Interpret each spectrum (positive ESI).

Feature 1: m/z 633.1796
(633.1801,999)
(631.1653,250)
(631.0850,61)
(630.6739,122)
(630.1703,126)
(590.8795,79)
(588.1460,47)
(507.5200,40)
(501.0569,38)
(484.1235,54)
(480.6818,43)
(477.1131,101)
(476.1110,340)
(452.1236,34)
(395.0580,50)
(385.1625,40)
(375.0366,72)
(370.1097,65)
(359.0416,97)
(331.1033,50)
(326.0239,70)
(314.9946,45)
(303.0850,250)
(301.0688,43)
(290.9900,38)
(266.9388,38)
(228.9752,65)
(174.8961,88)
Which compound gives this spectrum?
Tentative composition C28H34NaO15+. (p = 0.66). Retention 2.8 min.
Peaks:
- 314.9946 C9H8NaO11+
- 331.1033 C14H19O9+
- 633.1801 C28H34NaO15+ precursor
Structure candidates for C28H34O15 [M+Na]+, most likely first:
- Hesperidin, COc1ccc(C2CC(=O)c3c(O)cc(OC4OC(COC5OC(C)C(O)C(O)C5O)C(O)C(O)C4O)cc3O2)cc1O: 0.10
- something else: 0.90

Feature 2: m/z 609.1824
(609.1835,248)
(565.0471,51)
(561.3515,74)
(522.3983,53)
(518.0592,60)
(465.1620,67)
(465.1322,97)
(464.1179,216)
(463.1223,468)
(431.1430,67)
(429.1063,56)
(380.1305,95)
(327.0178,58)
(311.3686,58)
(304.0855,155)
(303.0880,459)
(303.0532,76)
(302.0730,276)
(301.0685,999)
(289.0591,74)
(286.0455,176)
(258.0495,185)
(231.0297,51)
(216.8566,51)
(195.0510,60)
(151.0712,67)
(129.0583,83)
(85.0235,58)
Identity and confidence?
Tentatively Diosmin, COc1ccc(-c2cc(=O)c3c(O)cc(OC4OC(COC5OC(C)C(O)C(O)C5O)C(O)C(O)C4O)cc3o2)cc1O or a related isomer (C28H32O15, [M+H]+). Class: Flavonoids. (p = 0.65). Retention 2.8 min.
Peaks:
- 195.0510 C6H11O7+
- 231.0297 C12H7O5+
- 301.0685 C16H13O6+
- 303.0532 C8H15O12+
- 303.0880 C16H15O6+
- 327.0178 C9H11O13+
- 463.1223 C22H23O11+
- 609.1835 C28H33O15+ precursor
Structure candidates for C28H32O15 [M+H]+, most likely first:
- Diosmin, COc1ccc(-c2cc(=O)c3c(O)cc(OC4OC(COC5OC(C)C(O)C(O)C5O)C(O)C(O)C4O)cc3o2)cc1O: 0.65
- Diosmetin-7-O-neohesperidoside, COc1ccc(-c2cc(=O)c3c(O)cc(OC4OC(CO)C(O)C(O)C4OC4OC(C)C(O)C(O)C4O)cc3o2)cc1O: 0.04
- something else: 0.31

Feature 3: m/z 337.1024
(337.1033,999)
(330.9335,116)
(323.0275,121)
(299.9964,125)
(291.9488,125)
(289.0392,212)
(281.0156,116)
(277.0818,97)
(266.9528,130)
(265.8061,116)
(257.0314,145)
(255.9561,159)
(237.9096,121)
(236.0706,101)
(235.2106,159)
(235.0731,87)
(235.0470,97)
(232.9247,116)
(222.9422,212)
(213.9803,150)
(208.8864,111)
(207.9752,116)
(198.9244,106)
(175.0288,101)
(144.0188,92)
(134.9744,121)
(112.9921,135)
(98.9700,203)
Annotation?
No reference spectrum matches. No confident formula. Precursor loses C2H4O2 to 277.0818. Retention 2.9 min.

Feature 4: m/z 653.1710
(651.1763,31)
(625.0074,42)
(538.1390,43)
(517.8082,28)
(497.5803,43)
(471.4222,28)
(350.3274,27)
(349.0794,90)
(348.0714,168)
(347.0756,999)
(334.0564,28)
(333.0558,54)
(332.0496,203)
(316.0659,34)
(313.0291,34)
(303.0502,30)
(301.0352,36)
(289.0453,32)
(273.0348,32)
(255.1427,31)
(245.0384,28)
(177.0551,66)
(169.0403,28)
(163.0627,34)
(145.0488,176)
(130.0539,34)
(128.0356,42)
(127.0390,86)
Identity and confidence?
C29H33O17+; most likely C29H32O17 as [M+H]+. No structure assigned. Class: Flavonoids. (p = 0.79). Retention 2.9 min.
Peaks:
- 127.0390 C6H7O3+
- 145.0488 C6H9O4+
- 177.0551 C10H9O3+
- 347.0756 C17H15O8+

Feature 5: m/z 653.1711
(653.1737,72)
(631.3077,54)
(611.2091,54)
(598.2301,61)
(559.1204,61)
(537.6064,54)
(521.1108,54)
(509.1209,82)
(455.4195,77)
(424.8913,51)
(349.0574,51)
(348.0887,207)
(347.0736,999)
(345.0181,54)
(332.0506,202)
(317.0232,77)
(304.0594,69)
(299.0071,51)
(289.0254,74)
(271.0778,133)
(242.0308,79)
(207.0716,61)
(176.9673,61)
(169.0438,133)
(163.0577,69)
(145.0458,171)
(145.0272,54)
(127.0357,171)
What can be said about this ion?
C29H33O17+; most likely C29H32O17 as [M+H]+. No structure assigned. (p = 0.77). Retention 3.0 min.
Peaks:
- 145.0272 C9H5O2+
- 176.9673 C4HO8+
- 299.0071 C4H11O15+
- 347.0736 C17H15O8+
- 349.0574 C9H17O14+
- 521.1108 C20H25O16+
- 653.1737 C29H33O17+ precursor

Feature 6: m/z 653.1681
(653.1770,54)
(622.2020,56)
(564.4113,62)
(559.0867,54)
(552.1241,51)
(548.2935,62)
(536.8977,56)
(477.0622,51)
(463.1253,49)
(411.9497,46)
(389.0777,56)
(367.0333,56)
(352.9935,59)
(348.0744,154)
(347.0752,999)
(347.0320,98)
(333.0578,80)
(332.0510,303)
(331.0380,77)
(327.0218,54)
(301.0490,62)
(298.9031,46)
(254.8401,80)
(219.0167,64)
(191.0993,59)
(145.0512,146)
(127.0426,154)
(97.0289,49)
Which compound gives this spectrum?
C29H33O17+; most likely C29H32O17 as [M+H]+. No structure assigned. Class: Flavonoids. (p = 0.75). Retention 3.0 min.
Peaks:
- 97.0289 C5H5O2+
- 333.0578 C16H13O8+
- 347.0752 C17H15O8+
- 367.0333 C8H15O16+
- 477.0622 C21H17O13+
- 559.0867 C22H23O17+ loss of C7H10
- 653.1770 C29H33O17+ precursor

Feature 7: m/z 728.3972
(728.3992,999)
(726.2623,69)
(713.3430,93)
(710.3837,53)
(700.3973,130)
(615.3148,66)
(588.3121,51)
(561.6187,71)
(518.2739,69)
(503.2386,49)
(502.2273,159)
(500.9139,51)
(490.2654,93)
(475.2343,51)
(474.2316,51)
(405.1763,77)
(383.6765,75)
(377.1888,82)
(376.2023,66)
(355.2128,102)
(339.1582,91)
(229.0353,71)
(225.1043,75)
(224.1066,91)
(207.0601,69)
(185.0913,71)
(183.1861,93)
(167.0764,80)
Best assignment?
Tentative composition C36H54N7O9+. (p = 0.59). Retention 3.9 min.
Peaks:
- 183.1861 C11H23N2+
- 185.0913 C8H13N2O3+
- 207.0601 C6H11N2O6+
- 224.1066 C15H14NO+
- 700.3973 C35H54N7O8+ loss of CO
- 710.3837 C36H52N7O8+ loss of H2O
- 728.3992 C36H54N7O9+ precursor
Structure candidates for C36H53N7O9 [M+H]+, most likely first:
- Citrusin III, CC(C)CC1NC(=O)C2CCCN2C(=O)C(CO)NC(=O)CNC(=O)C(Cc2ccc(O)cc2)NC(=O)C2CCCN2C(=O)C(CC(C)C)NC1=O: 0.30
- CC(C)CC1NC(=O)C(Cc2ccc(O)cc2)NC(=O)CNC(=O)C(CO)NC(=O)C2CCCN2C(=O)C2CCCN2C(=O)C(CC(C)C)NC1=O: 0.11
- something else: 0.59

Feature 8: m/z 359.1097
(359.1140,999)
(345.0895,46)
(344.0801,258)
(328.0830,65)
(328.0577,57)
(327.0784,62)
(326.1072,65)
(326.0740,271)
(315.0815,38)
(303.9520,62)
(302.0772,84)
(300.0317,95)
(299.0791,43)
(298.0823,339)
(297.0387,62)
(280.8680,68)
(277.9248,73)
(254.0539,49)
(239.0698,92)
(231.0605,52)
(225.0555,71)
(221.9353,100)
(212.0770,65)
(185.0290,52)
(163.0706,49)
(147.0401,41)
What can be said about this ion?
The ion is C19H19O7+. A better scan would help confirm this. Retention 4.0 min.

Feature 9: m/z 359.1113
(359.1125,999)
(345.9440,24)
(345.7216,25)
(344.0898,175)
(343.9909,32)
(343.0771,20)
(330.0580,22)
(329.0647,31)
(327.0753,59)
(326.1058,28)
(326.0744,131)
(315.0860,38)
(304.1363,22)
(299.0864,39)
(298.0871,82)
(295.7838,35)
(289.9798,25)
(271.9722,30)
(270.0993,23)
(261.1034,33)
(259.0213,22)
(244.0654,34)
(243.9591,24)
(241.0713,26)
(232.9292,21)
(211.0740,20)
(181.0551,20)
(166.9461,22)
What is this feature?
C19H19O7+; most likely C19H18O7 as [M+H]+. No structure assigned. Retention 4.0 min.

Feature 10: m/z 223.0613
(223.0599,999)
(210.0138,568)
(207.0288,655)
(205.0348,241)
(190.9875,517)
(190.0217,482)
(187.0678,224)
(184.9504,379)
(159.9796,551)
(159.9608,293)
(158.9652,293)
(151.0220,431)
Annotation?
Tentative composition C11H11O5+. May be an in-source fragment. Much of the strong signal is not assigned to this ion. Retention 4.8 min.

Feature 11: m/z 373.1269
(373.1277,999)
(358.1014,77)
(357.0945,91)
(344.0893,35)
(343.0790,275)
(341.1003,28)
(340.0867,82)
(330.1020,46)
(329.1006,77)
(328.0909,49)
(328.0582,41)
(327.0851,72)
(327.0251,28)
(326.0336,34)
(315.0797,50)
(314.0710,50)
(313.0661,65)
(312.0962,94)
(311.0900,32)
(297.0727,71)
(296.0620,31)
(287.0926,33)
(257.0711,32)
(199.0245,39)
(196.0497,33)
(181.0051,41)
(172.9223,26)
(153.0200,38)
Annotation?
C20H21O7+; most likely C20H20O7 as [M+H]+. No structure assigned. (p = 0.81). Retention 4.8 min.
Peaks:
- 199.0245 C8H7O6+
- 287.0926 C16H15O5+ loss of C4H6O2
- 297.0727 C17H13O5+ loss of C3H8O2
- 311.0900 C18H15O5+ loss of C2H6O2
- 327.0851 C18H15O6+ loss of C2H6O
- 329.1006 C18H17O6+ loss of C2H4O
- 341.1003 C19H17O6+ loss of CH4O
- 343.0790 C18H15O7+ loss of C2H6
- 357.0945 C19H17O7+ loss of CH4
- 373.1277 C20H21O7+ precursor

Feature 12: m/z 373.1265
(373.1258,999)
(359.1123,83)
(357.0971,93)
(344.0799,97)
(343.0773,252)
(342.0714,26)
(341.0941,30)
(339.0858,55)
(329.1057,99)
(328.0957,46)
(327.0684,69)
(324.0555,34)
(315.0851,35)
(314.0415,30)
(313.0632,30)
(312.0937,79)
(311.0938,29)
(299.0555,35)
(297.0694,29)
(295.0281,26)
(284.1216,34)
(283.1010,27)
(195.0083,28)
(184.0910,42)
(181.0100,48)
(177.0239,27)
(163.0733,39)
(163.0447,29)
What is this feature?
Tentatively Sinensetin, COc1ccc(-c2cc(=O)c3c(OC)c(OC)c(OC)cc3o2)cc1OC or a related isomer (C20H20O7, [M+H]+). Retention 4.9 min.

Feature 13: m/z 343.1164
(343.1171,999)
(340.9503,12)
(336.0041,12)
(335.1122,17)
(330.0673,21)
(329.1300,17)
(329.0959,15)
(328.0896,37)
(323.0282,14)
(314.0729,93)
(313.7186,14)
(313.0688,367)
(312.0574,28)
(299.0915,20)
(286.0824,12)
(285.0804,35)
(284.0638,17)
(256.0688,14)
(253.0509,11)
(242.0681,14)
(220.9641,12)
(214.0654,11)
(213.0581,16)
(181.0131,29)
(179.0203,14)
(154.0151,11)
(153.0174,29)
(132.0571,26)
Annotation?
C19H19O6+; most likely C19H18O6 as [M+H]+. No structure assigned. A better scan would help confirm this. (p = 0.76). Retention 4.9 min.
Peaks:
- 153.0174 C7H5O4+
- 181.0131 C8H5O5+
- 299.0915 C17H15O5+ loss of C2H4O
- 313.0688 C17H13O6+ loss of C2H6
- 343.1171 C19H19O6+ precursor

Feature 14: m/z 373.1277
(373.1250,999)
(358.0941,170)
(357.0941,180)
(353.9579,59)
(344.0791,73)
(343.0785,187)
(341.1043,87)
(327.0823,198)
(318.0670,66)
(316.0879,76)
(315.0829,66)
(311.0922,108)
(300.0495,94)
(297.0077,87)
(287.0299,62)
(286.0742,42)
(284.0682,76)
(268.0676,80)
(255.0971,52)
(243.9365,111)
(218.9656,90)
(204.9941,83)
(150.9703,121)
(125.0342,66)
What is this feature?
The ion is C20H21O7+. A better scan would help confirm this. Retention 4.9 min.

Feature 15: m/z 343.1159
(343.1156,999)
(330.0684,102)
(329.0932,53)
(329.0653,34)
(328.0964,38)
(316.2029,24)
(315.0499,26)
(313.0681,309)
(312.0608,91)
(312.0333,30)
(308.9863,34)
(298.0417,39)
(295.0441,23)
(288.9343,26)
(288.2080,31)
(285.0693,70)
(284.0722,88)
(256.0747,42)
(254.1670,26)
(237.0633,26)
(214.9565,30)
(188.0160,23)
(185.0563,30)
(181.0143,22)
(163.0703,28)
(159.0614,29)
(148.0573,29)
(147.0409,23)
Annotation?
The ion is C19H19O6+. A better scan would help confirm this. Retention 4.9 min.

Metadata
Organism or sample type: Citrus sinensis
Mass spectrometer: maXis 4G
Sample: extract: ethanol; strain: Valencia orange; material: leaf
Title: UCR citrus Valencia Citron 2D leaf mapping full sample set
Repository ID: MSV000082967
